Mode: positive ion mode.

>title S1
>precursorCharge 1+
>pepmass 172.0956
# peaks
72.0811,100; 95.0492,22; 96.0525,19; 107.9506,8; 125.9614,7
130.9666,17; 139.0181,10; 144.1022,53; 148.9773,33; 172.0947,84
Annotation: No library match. Formula: undetermined. By mass alone: 144.1022 C7H14NO2+, 95.0492 C6H7O+, 72.0811 C4H10N+. Retention 1.5 min.

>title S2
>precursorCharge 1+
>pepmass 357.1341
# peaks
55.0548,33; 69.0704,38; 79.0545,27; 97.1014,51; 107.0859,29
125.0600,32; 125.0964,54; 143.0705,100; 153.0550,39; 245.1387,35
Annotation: Best ion formula, uncertain: C20H21O6+. This scan alone may not settle the call. Confidence 0.72. Retention 3.5 min.
Chance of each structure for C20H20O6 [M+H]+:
  Balanophonin, COc1cc(C2Oc3c(OC)cc(C=CC=O)cc3C2CO)ccc1O, p=27%
  COc1cc2c(cc1O)-c1c(OC)cc(C=CC=O)cc1C(CO)C2O, p=3%
  none of these, p=70%
Peaks:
  153.0550: C8H9O3+
  143.0705: C7H11O3+
  125.0964: C8H13O+
  125.0600: C7H9O2+
  107.0859: C8H11+
  97.1014: C7H13+
  79.0545: C6H7+
  69.0704: C5H9+
  55.0548: C4H7+

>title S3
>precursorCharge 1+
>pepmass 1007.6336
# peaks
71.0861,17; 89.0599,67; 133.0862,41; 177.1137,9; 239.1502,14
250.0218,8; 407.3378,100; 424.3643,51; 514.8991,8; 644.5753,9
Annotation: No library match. Formula: undetermined. By mass alone: 133.0862 C6H13O3+, 89.0599 C4H9O2+, 71.0861 C5H11+. Retention 5.1 min.

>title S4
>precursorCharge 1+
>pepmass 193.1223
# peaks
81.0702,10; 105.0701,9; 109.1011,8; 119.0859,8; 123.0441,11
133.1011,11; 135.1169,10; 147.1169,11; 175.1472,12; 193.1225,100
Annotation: Ion formula C12H17O2+; adduct and structure open. Confidence 1.00. Retention 5.2 min.
Peaks:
  193.1225: precursor
  147.1169: C11H15+ (loss of CH2O2)
  135.1169: C10H15+ (loss of C2H2O2)
  133.1011: C10H13+ (loss of C2H4O2)
  123.0441: C7H7O2+ (loss of C5H10)
  119.0859: C9H11+ (loss of C3H6O2)
  109.1011: C8H13+ (loss of C4H4O2)
  105.0701: C8H9+ (loss of C4H8O2)
  81.0702: C6H9+

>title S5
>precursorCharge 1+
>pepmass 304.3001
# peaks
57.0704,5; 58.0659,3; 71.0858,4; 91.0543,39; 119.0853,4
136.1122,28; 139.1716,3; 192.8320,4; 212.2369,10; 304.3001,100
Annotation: Ion C21H38N+, likely [M]+ of C21H38N; structure open. Class: Benzene and substituted derivatives. Confidence 0.88. Retention 5.2 min.
Chance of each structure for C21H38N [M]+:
  Benzododecinium, CCCCCCCCCCCC[N+](C)(C)Cc1ccccc1, p=30%
  benzyl-dodecan-2-yl-dimethylazanium, CCCCCCCCCCC(C)[N+](C)(C)Cc1ccccc1, p=5%
  none of these, p=65%
Peaks:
  304.3001: precursor
  212.2369: C14H30N+ (loss of C7H8)
  136.1122: C9H14N+
  119.0853: C9H11+
  91.0543: C7H7+
  71.0858: C5H11+
  58.0659: C3H8N+
  57.0704: C4H9+

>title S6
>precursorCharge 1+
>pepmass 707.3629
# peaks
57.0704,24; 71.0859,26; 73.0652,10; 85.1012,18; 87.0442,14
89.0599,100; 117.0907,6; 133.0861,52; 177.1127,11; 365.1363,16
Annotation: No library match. Candidate ion formulas, none certain: C35H56NaO13+ 0.17. By mass alone: 133.0861 C6H13O3+, 117.0907 C6H13O2+, 89.0599 C4H9O2+, 87.0442 C4H7O2+, 85.1012 C6H13+, 73.0652 C4H9O+, 71.0859 C5H11+, 57.0704 C4H9+. Retention 5.4 min.

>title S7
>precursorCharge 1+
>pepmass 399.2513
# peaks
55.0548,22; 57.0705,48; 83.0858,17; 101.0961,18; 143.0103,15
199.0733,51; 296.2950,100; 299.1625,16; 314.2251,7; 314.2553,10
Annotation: [M+H]+ of C18H39O7P, probably Tri(butoxyethyl)phosphate, CCCCOCCOP(=O)(OCCOCCCC)OCCOCCCC. Class: Organic phosphoric acids and derivatives. Confidence 0.80. Retention 5.5 min.
Chance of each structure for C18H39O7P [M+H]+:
  Tri(butoxyethyl)phosphate, CCCCOCCOP(=O)(OCCOCCCC)OCCOCCCC, p=80%
  tris[2-(2-methylpropoxy)ethyl] phosphate, CC(C)COCCOP(=O)(OCCOCC(C)C)OCCOCC(C)C, p=5%
  none of these, p=15%
Peaks:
  299.1625: C12H28O6P+ (piece *OP(=O)(OCCOCCCC)OCCOCCCC)
  199.0733: C6H16O5P+
  143.0103: C2H8O5P+
  101.0961: C6H13O+ (piece *CCOCCCC)
  83.0858: C6H11+
  57.0705: C4H9+ (piece *CCCC)
  55.0548: C4H7+

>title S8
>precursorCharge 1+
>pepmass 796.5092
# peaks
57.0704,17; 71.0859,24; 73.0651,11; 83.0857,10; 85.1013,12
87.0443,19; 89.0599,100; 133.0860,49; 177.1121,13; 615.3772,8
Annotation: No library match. Formula: undetermined. By mass alone: 133.0860 C6H13O3+, 89.0599 C4H9O2+, 87.0443 C4H7O2+, 85.1013 C6H13+, 83.0857 C6H11+, 73.0651 C4H9O+, 71.0859 C5H11+. Retention 6.0 min.

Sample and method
Organism or sample type: Homo sapiens
Acquired on: Q Exactive
This injection: material: skin swab
Study: Pharm vs Control Skin study
